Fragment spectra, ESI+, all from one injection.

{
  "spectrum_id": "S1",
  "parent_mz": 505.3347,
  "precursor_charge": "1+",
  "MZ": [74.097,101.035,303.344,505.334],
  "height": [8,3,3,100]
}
Composition C24H50NaO9+; not identified further. Another ion of the same compound would help confirm this. Retention 4.0 min.

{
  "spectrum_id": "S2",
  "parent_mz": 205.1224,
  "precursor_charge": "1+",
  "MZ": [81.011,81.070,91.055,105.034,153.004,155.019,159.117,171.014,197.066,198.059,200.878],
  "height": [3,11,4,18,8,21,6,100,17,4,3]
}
Likely formula C13H16O2 ([M+H]+, ion C13H17O2+). Much of the strong signal is not assigned to this ion. Retention 4.6 min.

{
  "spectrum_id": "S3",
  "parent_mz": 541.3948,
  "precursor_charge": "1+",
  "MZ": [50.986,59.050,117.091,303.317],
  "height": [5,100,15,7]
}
[M+H]+ of C27H56O10; best candidate, uncertain: PPG (9), CC(O)COC(C)COC(C)COC(C)COC(C)COC(C)COC(C)COC(C)COC(C)CO. Class: Organooxygen compounds. (p = 0.60). Retention 4.4 min.
Assigned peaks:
59.050: C3H7O+
117.091: C6H13O2+
Candidates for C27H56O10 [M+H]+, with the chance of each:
PPG (9), CC(O)COC(C)COC(C)COC(C)COC(C)COC(C)COC(C)COC(C)COC(C)CO: 60%
something else: 40%

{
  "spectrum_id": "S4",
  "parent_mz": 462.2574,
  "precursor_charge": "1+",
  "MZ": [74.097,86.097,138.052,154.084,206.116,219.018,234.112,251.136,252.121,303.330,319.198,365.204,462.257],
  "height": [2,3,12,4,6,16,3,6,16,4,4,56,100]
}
Likely formula C22H37N3O6 ([M+Na]+, ion C22H37N3NaO6+). Class: Carboxylic acids and derivatives. (p = 0.96). Retention 4.6 min.
Assigned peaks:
86.097: C5H12N+
138.052: C5H9NNaO2+
154.084: C6H13NNaO2+
206.116: C10H17NNaO2+
234.112: C13H16NO3+
252.121: C11H19NNaO4+
462.257: C22H37N3NaO6+ precursor

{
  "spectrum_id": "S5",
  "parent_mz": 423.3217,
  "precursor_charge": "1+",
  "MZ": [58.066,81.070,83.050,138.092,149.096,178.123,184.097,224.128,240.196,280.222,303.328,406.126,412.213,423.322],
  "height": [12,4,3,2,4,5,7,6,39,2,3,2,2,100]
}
Likely formula C24H42N2O4 ([M+H]+, ion C24H43N2O4+). Class: Carboxylic acids and derivatives. (p = 0.87). Retention 4.1 min.
Assigned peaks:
58.066: C3H8N+
81.070: C6H9+
83.050: C5H7O+
138.092: C8H12NO+
149.096: C10H13O+
178.123: C11H16NO+
184.097: C9H14NO3+
224.128: C12H18NO3+
240.196: C14H26NO2+
423.322: C24H43N2O4+ precursor
Candidates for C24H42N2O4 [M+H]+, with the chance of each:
CC1(C)CC2(CC(C)(C)N1)OC1(CCCCCCCCCCC1)N(CC(=O)O)C2=O (in silico): 15%
something else: 85%

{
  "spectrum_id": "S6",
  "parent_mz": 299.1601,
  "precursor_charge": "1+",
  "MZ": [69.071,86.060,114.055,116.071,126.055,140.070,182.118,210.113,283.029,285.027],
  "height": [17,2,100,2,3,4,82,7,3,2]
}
Best ion formula, uncertain: C14H23N2O5+. Class: Carboxylic acids and derivatives. (p = 0.66). Retention 3.0 min.
Assigned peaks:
69.071: C5H9+
114.055: C5H8NO2+
140.070: C7H10NO2+
182.118: C10H16NO2+
210.113: C11H16NO3+ (C3H7NO2 lost)

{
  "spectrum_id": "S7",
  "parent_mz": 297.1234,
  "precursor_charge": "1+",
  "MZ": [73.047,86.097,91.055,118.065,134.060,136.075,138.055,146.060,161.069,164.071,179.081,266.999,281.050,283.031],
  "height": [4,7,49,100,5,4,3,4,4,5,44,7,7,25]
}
Likely formula C17H16N2O3 ([M+H]+, ion C17H17N2O3+). (p = 0.79). Retention 3.6 min.
Assigned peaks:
91.055: C7H7+
118.065: C8H8N+
134.060: C8H8NO+
136.075: C8H10NO+
146.060: C9H8NO+
164.071: C9H10NO2+
179.081: C9H11N2O2+

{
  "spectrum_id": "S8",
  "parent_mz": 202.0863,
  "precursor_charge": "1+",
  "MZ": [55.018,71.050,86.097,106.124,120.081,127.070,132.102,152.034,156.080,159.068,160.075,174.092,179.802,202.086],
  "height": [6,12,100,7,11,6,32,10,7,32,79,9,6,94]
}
Composition C12H12NO2+; not identified further. (p = 0.99). Retention 2.8 min.
Assigned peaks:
55.018: C3H3O+
71.050: C4H7O+
120.081: C8H10N+ (C4H2O2 lost)
159.068: C10H9NO+•
160.075: C10H10NO+ (C2H2O lost)
174.092: C11H12NO+ (CO lost)
202.086: C12H12NO2+ precursor

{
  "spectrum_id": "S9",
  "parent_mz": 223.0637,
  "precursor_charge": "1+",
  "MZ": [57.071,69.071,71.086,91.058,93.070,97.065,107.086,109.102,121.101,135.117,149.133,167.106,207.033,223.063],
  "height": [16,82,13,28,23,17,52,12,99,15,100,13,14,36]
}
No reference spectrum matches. Formula: undetermined. Fragments with one fitting formula: 107.086 C8H11+, 97.065 C6H9O+, 93.070 C7H9+, 71.086 C5H11+. Retention 3.5 min.

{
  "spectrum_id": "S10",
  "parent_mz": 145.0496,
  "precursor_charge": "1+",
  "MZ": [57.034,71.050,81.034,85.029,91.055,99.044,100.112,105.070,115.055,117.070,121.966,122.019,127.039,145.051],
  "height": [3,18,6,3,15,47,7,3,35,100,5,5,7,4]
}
Composition C6H9O4+; not identified further. Possibly formed in the source. Much of the strong signal is not assigned to this ion. Retention 2.9 min.

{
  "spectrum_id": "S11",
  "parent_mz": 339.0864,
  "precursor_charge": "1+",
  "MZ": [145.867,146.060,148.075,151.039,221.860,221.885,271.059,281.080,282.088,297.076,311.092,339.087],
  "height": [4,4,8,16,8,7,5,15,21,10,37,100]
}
Best ion formula, uncertain: C19H15O6+. Retention 3.6 min.

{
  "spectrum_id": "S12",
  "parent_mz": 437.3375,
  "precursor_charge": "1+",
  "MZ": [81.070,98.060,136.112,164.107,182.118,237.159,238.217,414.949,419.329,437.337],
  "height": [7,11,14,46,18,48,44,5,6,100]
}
Likely formula C25H44N2O4 ([M+H]+, ion C25H45N2O4+). (p = 0.71). Retention 4.6 min.
Assigned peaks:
81.070: C6H9+
98.060: C5H8NO+
136.112: C9H14N+
164.107: C10H14NO+
182.118: C10H16NO2+
237.159: C13H21N2O2+
238.217: C15H28NO+
419.329: C25H43N2O3+ (H2O lost)
437.337: C25H45N2O4+ precursor

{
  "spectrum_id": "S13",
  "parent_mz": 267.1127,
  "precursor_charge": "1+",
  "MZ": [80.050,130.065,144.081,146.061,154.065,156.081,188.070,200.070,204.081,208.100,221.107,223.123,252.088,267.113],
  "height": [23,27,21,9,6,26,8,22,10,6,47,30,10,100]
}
Likely formula C16H14N2O2 ([M+H]+, ion C16H15N2O2+). (p = 0.88). Retention 3.1 min.
Assigned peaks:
80.050: C5H6N+
130.065: C9H8N+
144.081: C10H10N+
146.061: C9H8NO+
154.065: C11H8N+
156.081: C11H10N+
188.070: C11H10NO2+ (C5H5N lost)
200.070: C12H10NO2+ (C4H5N lost)
204.081: C15H10N+ (CH5NO2 lost)
208.100: C14H12N2+•
221.107: C15H13N2+ (CH2O2 lost)
223.123: C15H15N2+ (CO2 lost)
267.113: C16H15N2O2+ precursor
Candidates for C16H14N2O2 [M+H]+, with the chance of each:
O=C(O)C1Cc2c([nH]c3ccccc23)C2C=CC=CN12 (in silico): 13%
something else: 87%

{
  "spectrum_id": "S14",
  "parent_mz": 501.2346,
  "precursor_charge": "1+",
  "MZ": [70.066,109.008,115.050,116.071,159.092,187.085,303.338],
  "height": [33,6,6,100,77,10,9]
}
Best ion formula, uncertain: C25H33N4O7+. (p = 0.51). Retention 4.1 min.
Assigned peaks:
70.066: C4H8N+
115.050: C4H7N2O2+
116.071: C5H10NO2+
159.092: C10H11N2+

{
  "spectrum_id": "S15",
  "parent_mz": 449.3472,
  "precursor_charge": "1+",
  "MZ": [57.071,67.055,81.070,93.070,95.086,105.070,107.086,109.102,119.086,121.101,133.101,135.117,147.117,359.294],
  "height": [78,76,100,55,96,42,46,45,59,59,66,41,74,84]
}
Best ion formula, uncertain: C24H49O7+. Another ion of the same compound would help confirm this. (p = 0.80). Retention 4.2 min.
Assigned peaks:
57.071: C4H9+
67.055: C5H7+
81.070: C6H9+
93.070: C7H9+
95.086: C7H11+
105.070: C8H9+
107.086: C8H11+
109.102: C8H13+
119.086: C9H11+
121.101: C9H13+
133.101: C10H13+
135.117: C10H15+
147.117: C11H15+
359.294: C24H39O2+ (H10O5 lost)

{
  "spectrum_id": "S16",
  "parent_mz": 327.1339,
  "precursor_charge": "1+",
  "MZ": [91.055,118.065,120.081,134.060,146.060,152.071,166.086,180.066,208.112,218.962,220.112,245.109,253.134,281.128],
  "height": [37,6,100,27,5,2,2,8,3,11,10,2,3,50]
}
[M+H]+ of C18H18N2O4; best candidate, uncertain: (2-(hydroxyimino)-3-phenylpropanoyl)-phenylalanine, O=C(NC(Cc1ccccc1)C(=O)O)C(Cc1ccccc1)=NO. Class: Carboxylic acids and derivatives. (p = 0.67). Retention 4.6 min.
Assigned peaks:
91.055: C7H7+
118.065: C8H8N+
120.081: C8H10N+
134.060: C8H8NO+
146.060: C9H8NO+
180.066: C9H10NO3+
220.112: C16H14N+
281.128: C17H17N2O2+ (CH2O2 lost)
Candidates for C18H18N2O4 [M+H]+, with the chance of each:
(2-(hydroxyimino)-3-phenylpropanoyl)-phenylalanine, O=C(NC(Cc1ccccc1)C(=O)O)C(Cc1ccccc1)=NO: 67%
something else: 33%

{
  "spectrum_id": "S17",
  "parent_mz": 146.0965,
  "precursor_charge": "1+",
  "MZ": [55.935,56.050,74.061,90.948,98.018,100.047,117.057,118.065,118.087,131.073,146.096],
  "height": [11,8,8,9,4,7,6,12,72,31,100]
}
Composition C10H12N+; not identified further. Possibly formed in the source. Retention 3.9 min.

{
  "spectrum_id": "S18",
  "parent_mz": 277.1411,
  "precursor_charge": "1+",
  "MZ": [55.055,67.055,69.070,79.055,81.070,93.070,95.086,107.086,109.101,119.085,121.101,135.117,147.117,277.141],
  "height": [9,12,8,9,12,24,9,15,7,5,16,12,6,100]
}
Likely formula C14H22O4 ([M+Na]+, ion C14H22NaO4+). (p = 0.87). Retention 4.4 min.
Assigned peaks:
55.055: C4H7+
67.055: C5H7+
69.070: C5H9+
79.055: C6H7+
81.070: C6H9+
93.070: C7H9+
95.086: C7H11+
107.086: C8H11+
109.101: C8H13+
119.085: C9H11+
121.101: C9H13+
135.117: C10H15+
147.117: C11H15+
277.141: C14H22NaO4+ precursor

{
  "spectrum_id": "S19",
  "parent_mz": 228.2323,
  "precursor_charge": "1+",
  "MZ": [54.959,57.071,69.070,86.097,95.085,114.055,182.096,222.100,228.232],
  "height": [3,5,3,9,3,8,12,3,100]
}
Best ion formula, uncertain: C14H30NO+. Retention 3.7 min.

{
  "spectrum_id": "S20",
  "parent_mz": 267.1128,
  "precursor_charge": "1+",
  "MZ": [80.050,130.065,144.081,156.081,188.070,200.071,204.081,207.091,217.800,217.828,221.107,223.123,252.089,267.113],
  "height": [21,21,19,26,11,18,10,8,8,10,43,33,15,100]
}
Likely formula C16H14N2O2 ([M+H]+, ion C16H15N2O2+). (p = 0.88). Retention 4.3 min.
Assigned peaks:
80.050: C5H6N+
130.065: C9H8N+
144.081: C10H10N+
156.081: C11H10N+
188.070: C11H10NO2+ (C5H5N lost)
200.071: C12H10NO2+ (C4H5N lost)
204.081: C15H10N+ (CH5NO2 lost)
207.091: C14H11N2+ (C2H4O2 lost)
221.107: C15H13N2+ (CH2O2 lost)
223.123: C15H15N2+ (CO2 lost)
252.089: C15H12N2O2+•
267.113: C16H15N2O2+ precursor
Candidates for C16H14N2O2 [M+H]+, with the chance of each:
O=C(O)C1Cc2c([nH]c3ccccc23)C2C=CC=CN12 (in silico): 13%
something else: 87%

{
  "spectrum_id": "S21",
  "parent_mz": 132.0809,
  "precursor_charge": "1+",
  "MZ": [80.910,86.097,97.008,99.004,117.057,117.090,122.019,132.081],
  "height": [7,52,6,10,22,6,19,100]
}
Composition C9H10N+; not identified further. Possibly formed in the source. Retention 3.3 min.

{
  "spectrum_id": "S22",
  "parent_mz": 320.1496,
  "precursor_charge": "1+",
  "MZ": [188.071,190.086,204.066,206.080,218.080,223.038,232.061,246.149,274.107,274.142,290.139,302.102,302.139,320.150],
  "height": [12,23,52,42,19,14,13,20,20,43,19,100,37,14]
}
Composition C17H22NO5+; not identified further. Retention 3.4 min.

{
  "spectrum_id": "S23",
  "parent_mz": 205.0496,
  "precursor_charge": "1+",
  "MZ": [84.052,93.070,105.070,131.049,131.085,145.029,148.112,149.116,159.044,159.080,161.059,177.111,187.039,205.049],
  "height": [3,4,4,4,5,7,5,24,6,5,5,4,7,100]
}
Likely formula C11H8O4 ([M+H]+, ion C11H9O4+). Retention 3.0 min.

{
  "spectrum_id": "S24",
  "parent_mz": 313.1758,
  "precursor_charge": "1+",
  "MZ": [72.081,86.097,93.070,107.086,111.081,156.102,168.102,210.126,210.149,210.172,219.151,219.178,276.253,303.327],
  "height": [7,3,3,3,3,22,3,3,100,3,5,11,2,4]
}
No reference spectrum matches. Tentative formulas, best first: C15H25N2O5+ (score 0.52, explains 59%). The first would be C15H24N2O5 as [M+H]+. If C15H25N2O5+: assigned ions: 210.149 C12H20NO2+, 156.102 C8H14NO2+, 72.081 C4H10N+. Retention 3.8 min.

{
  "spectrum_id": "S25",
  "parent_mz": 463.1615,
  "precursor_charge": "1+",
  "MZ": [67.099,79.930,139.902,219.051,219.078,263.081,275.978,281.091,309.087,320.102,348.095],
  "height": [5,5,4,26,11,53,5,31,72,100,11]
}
Likely formula C24H22N4O6 ([M+H]+, ion C24H23N4O6+). Retention 4.0 min.

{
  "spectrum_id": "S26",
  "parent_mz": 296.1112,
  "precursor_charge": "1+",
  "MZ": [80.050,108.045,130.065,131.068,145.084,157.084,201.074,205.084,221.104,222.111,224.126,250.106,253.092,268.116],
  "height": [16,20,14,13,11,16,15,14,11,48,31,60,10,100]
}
Composition C17H15N2O3+; not identified further. The selected precursor is its M+1 isotope peak. Retention 4.3 min.

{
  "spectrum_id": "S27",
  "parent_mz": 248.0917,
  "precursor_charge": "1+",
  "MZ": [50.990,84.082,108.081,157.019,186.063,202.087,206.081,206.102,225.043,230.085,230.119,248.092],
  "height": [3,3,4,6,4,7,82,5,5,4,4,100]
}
Likely formula C13H13NO4 ([M+H]+, ion C13H14NO4+). This scan alone may not settle the call. (p = 0.86). Retention 3.4 min.
Assigned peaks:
108.081: C7H10N+
202.087: C12H12NO2+ (CH2O2 lost)
206.081: C11H12NO3+ (C2H2O lost)
248.092: C13H14NO4+ precursor

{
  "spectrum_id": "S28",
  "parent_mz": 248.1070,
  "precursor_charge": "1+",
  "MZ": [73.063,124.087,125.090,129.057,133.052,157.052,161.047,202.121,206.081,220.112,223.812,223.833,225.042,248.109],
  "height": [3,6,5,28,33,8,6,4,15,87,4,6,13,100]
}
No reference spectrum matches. Tentative formulas, best first: C17H14NO+ (score 0.91, explains 44%). The first would be C17H13NO as [M+H]+. Precursor loses CO to 220.112. Retention 4.6 min.

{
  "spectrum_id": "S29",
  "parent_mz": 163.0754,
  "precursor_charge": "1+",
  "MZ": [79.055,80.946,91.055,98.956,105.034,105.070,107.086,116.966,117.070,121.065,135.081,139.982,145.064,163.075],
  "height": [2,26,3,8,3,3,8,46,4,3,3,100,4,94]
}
Composition C10H11O2+; not identified further. Another ion of the same compound would help confirm this. Much of the strong signal is not assigned to this ion. Retention 3.8 min.

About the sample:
Organisms in the study include: Botrytis cinerea, Bacillus subtilis
Mass spectrometer: Q Exactive HF
Preparation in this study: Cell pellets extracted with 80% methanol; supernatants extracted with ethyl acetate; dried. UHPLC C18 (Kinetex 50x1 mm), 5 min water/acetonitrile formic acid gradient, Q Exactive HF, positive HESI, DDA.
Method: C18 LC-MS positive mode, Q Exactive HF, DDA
Study: Botrytis-Bacillus - Interaction
